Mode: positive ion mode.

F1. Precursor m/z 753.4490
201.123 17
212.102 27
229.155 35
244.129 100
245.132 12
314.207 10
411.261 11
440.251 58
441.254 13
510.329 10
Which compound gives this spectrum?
Likely formula C35H60N8O10 ([M+H]+, ion C35H61N8O10+). Confidence 0.81. Observed at 3.8 min.
Peak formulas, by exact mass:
- m/z 229.155 C11H21N2O3+
- m/z 212.102 C9H14N3O3+
- m/z 201.123 C9H17N2O3+

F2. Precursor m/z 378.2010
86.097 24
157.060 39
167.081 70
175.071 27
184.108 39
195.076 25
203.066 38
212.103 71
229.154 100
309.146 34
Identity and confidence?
Probably not a sample metabolite as such: magnesium adduct ion, MgC18H30N2O5+. Confidence 0.60. Observed at 3.8 min.

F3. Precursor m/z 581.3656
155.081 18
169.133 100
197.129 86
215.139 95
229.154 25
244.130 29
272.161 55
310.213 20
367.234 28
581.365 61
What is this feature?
[M+H]+ of C28H48N6O7; a weak lead is CC(C)CC(NC(=O)C(NC(=O)C1CCCN1)C(C)C)C(=O)NCC(=O)N1CCCC1C(=O)NC(C(=O)O)C(C)C or something close to it. Class: Polypeptides. Confidence 0.50. Observed at 3.8 min.
Peak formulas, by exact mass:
- m/z 581.365 precursor
- m/z 367.234 C18H31N4O4+
- m/z 229.154 C11H21N2O3+
- m/z 215.139 C10H19N2O3+
- m/z 169.133 C9H17N2O+
- m/z 155.081 C7H11N2O2+
Candidates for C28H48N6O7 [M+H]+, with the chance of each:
- CC(C)CC(NC(=O)C(NC(=O)C1CCCN1)C(C)C)C(=O)NCC(=O)N1CCCC1C(=O)NC(C(=O)O)C(C)C (19%)
- something else (81%)

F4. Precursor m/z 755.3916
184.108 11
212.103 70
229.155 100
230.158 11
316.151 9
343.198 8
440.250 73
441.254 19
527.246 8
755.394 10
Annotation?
Likely formula C33H54N8O12 ([M+H]+, ion C33H55N8O12+). Confidence 0.86. Observed at 3.8 min.
Peak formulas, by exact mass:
- m/z 755.394 precursor
- m/z 229.155 C11H21N2O3+
- m/z 212.103 C9H14N3O3+

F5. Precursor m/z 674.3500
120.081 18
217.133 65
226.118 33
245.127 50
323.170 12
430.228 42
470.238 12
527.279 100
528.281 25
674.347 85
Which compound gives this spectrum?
Likely CC(C)C(NC(=O)C(CO)NC(=O)C(CCC(N)=O)NC(=O)C1CCCN1C(=O)C1CCCN1C(=O)C(N)Cc1ccccc1)C(=O)O or a close isomer (C32H47N7O9, [M+H]+). Class: Polypeptides. Confidence 0.74. Observed at 3.8 min.
Peak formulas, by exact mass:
- m/z 674.347 precursor
- m/z 245.127 C14H17N2O2+
- m/z 226.118 C10H16N3O3+
- m/z 217.133 C13H17N2O+
- m/z 120.081 C8H10N+
Candidates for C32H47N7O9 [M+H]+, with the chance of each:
- CC(C)C(NC(=O)C(CO)NC(=O)C(CCC(N)=O)NC(=O)C1CCCN1C(=O)C1CCCN1C(=O)C(N)Cc1ccccc1)C(=O)O (74%)
- something else (26%)

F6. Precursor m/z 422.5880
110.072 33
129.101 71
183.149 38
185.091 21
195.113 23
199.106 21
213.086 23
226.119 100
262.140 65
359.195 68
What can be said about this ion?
No confident formula. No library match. Observed at 3.9 min.

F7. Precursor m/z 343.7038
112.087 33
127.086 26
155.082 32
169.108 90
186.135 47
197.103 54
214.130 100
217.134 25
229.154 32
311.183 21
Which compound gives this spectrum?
No confident formula. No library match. Observed at 3.9 min.

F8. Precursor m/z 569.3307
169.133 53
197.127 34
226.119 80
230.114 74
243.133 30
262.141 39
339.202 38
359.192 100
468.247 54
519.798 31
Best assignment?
No confident formula. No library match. Observed at 3.9 min.

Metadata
Source: Staphylococcus aureus
Instrument: impact
Sample metadata: strain: TCH1516; method: positive polarity, MS2; medium: CA-MHB; time: 2.0 h
Dataset: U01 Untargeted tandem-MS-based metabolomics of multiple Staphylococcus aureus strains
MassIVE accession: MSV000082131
